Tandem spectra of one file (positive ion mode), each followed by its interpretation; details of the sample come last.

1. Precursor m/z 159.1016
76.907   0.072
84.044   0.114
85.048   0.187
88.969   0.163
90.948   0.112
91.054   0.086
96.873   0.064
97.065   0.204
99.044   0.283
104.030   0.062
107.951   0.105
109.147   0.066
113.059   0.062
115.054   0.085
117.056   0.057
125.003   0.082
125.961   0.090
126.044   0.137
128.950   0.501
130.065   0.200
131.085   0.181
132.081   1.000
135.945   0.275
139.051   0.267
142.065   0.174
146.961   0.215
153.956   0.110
Ion formula C8H15O3+; adduct and structure open. A better scan would help confirm this. Some main peaks are unassigned, so the spectrum may be mixed. Elutes at 58 s.

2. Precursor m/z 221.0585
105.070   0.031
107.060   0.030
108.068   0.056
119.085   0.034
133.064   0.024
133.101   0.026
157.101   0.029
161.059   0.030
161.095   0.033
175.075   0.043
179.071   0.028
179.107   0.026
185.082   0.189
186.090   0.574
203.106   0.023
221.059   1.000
Ion C10H10ClN4+, likely [M+H]+ of C10H9ClN4; structure open. A better scan would help confirm this. (p = 0.78). Elutes at 61 s.
Peak assignments: m/z 221.059 C10H10ClN4+ precursor | m/z 186.090 C10H10N4+• | m/z 185.082 C10H9N4+ loss of HCl | m/z 107.060 C6H7N2+ | m/z 105.070 C8H9+

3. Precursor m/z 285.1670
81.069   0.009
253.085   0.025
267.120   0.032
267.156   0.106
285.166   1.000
Ion formula probably C13H26NaO5+. (p = 0.68). Elutes at 66 s.
Peak assignments: m/z 285.166 C13H26NaO5+ precursor | m/z 267.156 C13H24NaO4+ loss of H2O

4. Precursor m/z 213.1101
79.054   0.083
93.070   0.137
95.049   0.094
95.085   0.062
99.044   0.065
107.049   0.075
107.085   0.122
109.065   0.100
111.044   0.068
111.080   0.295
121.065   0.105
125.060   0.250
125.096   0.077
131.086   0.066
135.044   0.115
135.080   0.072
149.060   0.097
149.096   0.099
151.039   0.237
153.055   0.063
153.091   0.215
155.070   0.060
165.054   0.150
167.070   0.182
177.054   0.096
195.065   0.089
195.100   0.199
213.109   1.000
Ion C9H18NaO4+, likely [M+Na]+ of C9H18O4; structure open. A better scan would help confirm this. (p = 0.73). Elutes at 66 s.
Peak assignments: m/z 213.109 C9H18NaO4+ precursor | m/z 195.100 C9H16NaO3+ loss of H2O | m/z 153.091 C9H13O2+ loss of H5NaO2 | m/z 135.080 C9H11O+ loss of H7NaO3 | m/z 125.096 C8H13O+ loss of CH5NaO3 | m/z 125.060 C7H9O2+ loss of C2H9NaO2 | m/z 121.065 C8H9O+ loss of CH9NaO3 | m/z 111.080 C7H11O+ | m/z 111.044 C6H7O2+ | m/z 109.065 C7H9O+ | m/z 107.085 C8H11+ | m/z 107.049 C7H7O+ | m/z 99.044 C5H7O2+ | m/z 95.085 C7H11+ | m/z 95.049 C6H7O+ | m/z 93.070 C7H9+ | m/z 79.054 C6H7+

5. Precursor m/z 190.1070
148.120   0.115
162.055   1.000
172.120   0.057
Ion formula probably C8H16NO4+. A better scan would help confirm this. Some main peaks are unassigned, so the spectrum may be mixed. Elutes at 66 s.

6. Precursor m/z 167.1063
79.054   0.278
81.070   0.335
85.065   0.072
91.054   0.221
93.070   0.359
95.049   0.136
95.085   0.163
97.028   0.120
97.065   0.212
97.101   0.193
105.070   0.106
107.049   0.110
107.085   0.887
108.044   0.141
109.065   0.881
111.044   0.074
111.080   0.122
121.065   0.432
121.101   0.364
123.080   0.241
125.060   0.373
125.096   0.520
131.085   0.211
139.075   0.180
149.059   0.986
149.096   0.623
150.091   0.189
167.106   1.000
Ion formula C10H15O2+; adduct and structure open. (p = 1.00). Elutes at 66 s.
Peak assignments: m/z 167.106 C10H15O2+ precursor | m/z 149.096 C10H13O+ loss of H2O | m/z 139.075 C8H11O2+ loss of C2H4 | m/z 131.085 C10H11+ loss of 2 H2O | m/z 125.096 C8H13O+ loss of C2H2O | m/z 125.060 C7H9O2+ loss of C3H6 | m/z 123.080 C8H11O+ loss of C2H4O | m/z 121.101 C9H13+ loss of CH2O2 | m/z 121.065 C8H9O+ loss of C2H6O | m/z 111.080 C7H11O+ loss of C3H4O | m/z 111.044 C6H7O2+ loss of C4H8 | m/z 109.065 C7H9O+ loss of C3H6O | m/z 107.085 C8H11+ loss of C2H4O2 | m/z 107.049 C7H7O+ loss of C3H8O | m/z 105.070 C8H9+ loss of C2H6O2 | m/z 97.101 C7H13+ loss of C3H2O2 | m/z 97.065 C6H9O+ loss of C4H6O | m/z 97.028 C5H5O2+ loss of C5H10 | m/z 95.085 C7H11+ loss of C3H4O2 | m/z 95.049 C6H7O+ loss of C4H8O | m/z 93.070 C7H9+ loss of C3H6O2 | m/z 91.054 C7H7+ loss of C3H8O2 | m/z 85.065 C5H9O+ loss of C5H6O | m/z 81.070 C6H9+ loss of C4H6O2 | m/z 79.054 C6H7+ loss of C4H8O2

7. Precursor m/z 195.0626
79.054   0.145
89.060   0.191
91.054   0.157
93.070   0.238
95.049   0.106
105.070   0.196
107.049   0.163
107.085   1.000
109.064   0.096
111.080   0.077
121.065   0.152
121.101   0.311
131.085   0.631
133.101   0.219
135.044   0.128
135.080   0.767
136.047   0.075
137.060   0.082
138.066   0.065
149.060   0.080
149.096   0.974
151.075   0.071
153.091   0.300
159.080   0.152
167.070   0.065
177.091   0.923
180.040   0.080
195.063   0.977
Ion formula probably C8H12NaO4+. Elutes at 72 s.

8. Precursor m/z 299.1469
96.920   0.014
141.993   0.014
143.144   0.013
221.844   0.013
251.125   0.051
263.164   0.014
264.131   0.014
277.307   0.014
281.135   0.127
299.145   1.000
Ion C13H24NaO6+, likely [M+Na]+ of C13H24O6; structure open. A better scan would help confirm this. (p = 0.86). Elutes at 73 s.
Peak assignments: m/z 299.145 C13H24NaO6+ precursor | m/z 281.135 C13H22NaO5+ loss of H2O | m/z 251.125 C12H20NaO4+ loss of CH4O2

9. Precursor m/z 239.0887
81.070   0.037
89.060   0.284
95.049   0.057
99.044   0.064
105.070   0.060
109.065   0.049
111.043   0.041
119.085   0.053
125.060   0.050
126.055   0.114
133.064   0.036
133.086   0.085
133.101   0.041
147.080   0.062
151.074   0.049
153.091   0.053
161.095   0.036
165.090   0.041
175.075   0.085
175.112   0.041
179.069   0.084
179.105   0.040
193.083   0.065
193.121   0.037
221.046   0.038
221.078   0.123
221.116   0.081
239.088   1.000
Ion C10H16NaO5+, likely [M+Na]+ of C10H16O5; structure open. (p = 0.86). Elutes at 76 s.
Peak assignments: m/z 239.088 C10H16NaO5+ precursor | m/z 221.078 C10H14NaO4+ loss of H2O | m/z 193.083 C9H14NaO3+ loss of CH2O2 | m/z 165.090 C10H13O2+ loss of H3NaO3 | m/z 153.091 C9H13O2+ loss of CH3NaO3 | m/z 151.074 C9H11O2+ loss of CH5NaO3 | m/z 147.080 C10H11O+ loss of H5NaO4 | m/z 133.086 C6H13O3+ | m/z 133.064 C9H9O+ | m/z 125.060 C7H9O2+ | m/z 119.085 C9H11+ | m/z 111.043 C6H7O2+ | m/z 109.065 C7H9O+ | m/z 105.070 C8H9+ | m/z 99.044 C5H7O2+ | m/z 95.049 C6H7O+ | m/z 89.060 C4H9O2+ | m/z 81.070 C6H9+

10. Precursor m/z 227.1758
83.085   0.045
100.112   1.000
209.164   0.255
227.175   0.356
[M+H]+ of C12H22N2O2; best candidate, uncertain: 1,8-diazacyclotetradecane-2,7-dione, O=C1CCCCC(=O)NCCCCCCN1. (p = 0.65). Elutes at 78 s.
Peak assignments: m/z 227.175 C12H23N2O2+ precursor | m/z 209.164 C12H21N2O+ loss of H2O | m/z 100.112 C6H14N+ | m/z 83.085 C6H11+
Possible structures for C12H22N2O2 [M+H]+ (probability): 1,8-diazacyclotetradecane-2,7-dione, O=C1CCCCC(=O)NCCCCCCN1: 0.65 | none of these: 0.35

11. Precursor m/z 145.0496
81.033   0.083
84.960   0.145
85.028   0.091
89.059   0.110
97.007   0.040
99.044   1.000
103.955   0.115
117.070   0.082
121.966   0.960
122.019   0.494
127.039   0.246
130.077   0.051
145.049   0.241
Ion formula C6H9O4+; adduct and structure open. Elutes at 80 s.

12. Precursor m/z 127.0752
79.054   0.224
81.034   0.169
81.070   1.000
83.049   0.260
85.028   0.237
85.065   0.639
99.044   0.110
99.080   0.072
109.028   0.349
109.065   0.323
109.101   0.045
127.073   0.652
Losses from the precursor: H2O to 109.065, C2H2O to 85.065, C3H6 to 85.028, CH2O2 to 81.070. Low-mass fragments fit 109.065 C7H9O+, 99.080 C6H11O+, 99.044 C5H7O2+, 85.065 C5H9O+, 85.028 C4H5O2+, 83.049 C5H7O+, 81.070 C6H9+, 81.034 C5H5O+, 79.054 C6H7+. Elutes at 81 s.

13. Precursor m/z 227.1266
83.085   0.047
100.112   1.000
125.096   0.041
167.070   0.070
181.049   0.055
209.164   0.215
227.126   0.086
Ion C12H19O4+, likely [M+H]+ of C12H18O4; structure open. Some main peaks are unassigned, so the spectrum may be mixed. Elutes at 84 s.

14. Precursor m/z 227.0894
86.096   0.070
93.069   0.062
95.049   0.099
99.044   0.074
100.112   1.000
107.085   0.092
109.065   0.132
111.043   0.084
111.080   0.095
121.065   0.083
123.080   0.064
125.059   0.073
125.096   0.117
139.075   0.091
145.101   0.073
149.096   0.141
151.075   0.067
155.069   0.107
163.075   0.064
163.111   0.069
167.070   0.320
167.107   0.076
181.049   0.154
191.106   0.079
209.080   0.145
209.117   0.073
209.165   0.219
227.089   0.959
Losses from the precursor: H2O to 209.080. Low-mass fragments fit 149.096 C10H13O+, 125.096 C8H13O+, 125.059 C7H9O2+, 123.080 C8H11O+, 111.080 C7H11O+, 109.065 C7H9O+, 107.085 C8H11+, 99.044 C5H7O2+, 95.049 C6H7O+, 93.069 C7H9+. Elutes at 87 s.

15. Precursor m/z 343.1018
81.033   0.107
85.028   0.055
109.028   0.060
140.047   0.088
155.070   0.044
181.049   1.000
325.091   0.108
[M+H-H2O]+ of C15H20O10; a weak lead is COc1cc(C(=O)OCC2OC(O)C(O)C(O)C2O)cc(OC)c1O or something close to it. Likely class: Tannins. (p = 0.59). Elutes at 88 s.
Peak assignments: m/z 325.091 C15H17O8+ loss of H2O | m/z 181.049 C9H9O4+ | m/z 155.070 C8H11O3+ | m/z 109.028 C6H5O2+ | m/z 85.028 C4H5O2+ | m/z 81.033 C5H5O+
Possible structures for C15H20O10 [M+H-H2O]+ (probability): COc1cc(C(=O)OCC2OC(O)C(O)C(O)C2O)cc(OC)c1O: 0.59 | Benzoic acid + 1O, 2MeO, O-Hex, COc1cc(C(=O)OC2OC(CO)C(O)C(O)C2O)cc(OC)c1O: 0.05 | none of these: 0.36

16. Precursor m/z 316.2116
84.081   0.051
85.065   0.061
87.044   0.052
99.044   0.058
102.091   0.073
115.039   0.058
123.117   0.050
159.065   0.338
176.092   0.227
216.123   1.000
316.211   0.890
[M+H]+ of C16H29NO5; best candidate, uncertain: COC(=O)CCC(=O)OCCN1C(C)(C)CC(O)CC1(C)C. (p = 0.66). Elutes at 89 s.
Peak assignments: m/z 316.211 C16H30NO5+ precursor | m/z 216.123 C10H18NO4+ | m/z 176.092 C7H14NO4+ | m/z 159.065 C7H11O4+ | m/z 123.117 C9H15+ | m/z 115.039 C5H7O3+ | m/z 102.091 C5H12NO+ | m/z 99.044 C5H7O2+ | m/z 87.044 C4H7O2+ | m/z 85.065 C5H9O+ | m/z 84.081 C5H10N+
Possible structures for C16H29NO5 [M+H]+ (probability): COC(=O)CCC(=O)OCCN1C(C)(C)CC(O)CC1(C)C: 0.66 | C=C(CC(=O)OC)OOCCN1C(C)(C)CC(O)CC1(C)C: 0.06 | COC(=O)CCC(=O)OCCN1C(C)(C)CCC(O)C1(C)C: 0.03 | none of these: 0.25

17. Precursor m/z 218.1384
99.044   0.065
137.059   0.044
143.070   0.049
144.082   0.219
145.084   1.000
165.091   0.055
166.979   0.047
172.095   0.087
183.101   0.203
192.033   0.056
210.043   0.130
Ion formula probably C10H20NO4+. Some main peaks are unassigned, so the spectrum may be mixed. Elutes at 97 s.

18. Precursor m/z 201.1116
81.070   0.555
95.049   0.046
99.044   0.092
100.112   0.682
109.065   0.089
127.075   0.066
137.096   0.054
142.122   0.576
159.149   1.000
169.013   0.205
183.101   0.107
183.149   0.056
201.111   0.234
Ion formula C10H17O4+; adduct and structure open. A better scan would help confirm this. Some main peaks are unassigned, so the spectrum may be mixed. Elutes at 99 s.

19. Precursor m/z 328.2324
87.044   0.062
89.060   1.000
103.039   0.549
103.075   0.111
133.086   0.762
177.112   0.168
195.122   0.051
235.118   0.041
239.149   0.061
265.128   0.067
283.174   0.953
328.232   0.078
[M+NH4]+ of C14H30O7; best candidate, uncertain: CCOCCOCCOCCOCCOCCOCCO. Likely class: Organooxygen compounds. (p = 0.61). Elutes at 104 s.
Peak assignments: m/z 328.232 C14H34NO7+ precursor | m/z 283.174 C12H27O7+ loss of C2H7N | m/z 239.149 C10H23O6+ loss of C4H11NO | m/z 195.122 C8H19O5+ | m/z 177.112 C8H17O4+ | m/z 133.086 C6H13O3+ | m/z 103.075 C5H11O2+ | m/z 103.039 C4H7O3+ | m/z 89.060 C4H9O2+ | m/z 87.044 C4H7O2+
Possible structures for C14H30O7 [M+NH4]+ (probability): CCOCCOCCOCCOCCOCCOCCO: 0.61 | none of these: 0.39

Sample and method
Organism listed for the study: Homo sapiens
MS platform: Q Exactive
Study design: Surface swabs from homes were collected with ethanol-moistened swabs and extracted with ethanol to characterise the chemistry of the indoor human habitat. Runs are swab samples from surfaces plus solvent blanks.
Extract: ethanol
Setting: house
Material: surface swab
Title: Homechem LCMS data
MassIVE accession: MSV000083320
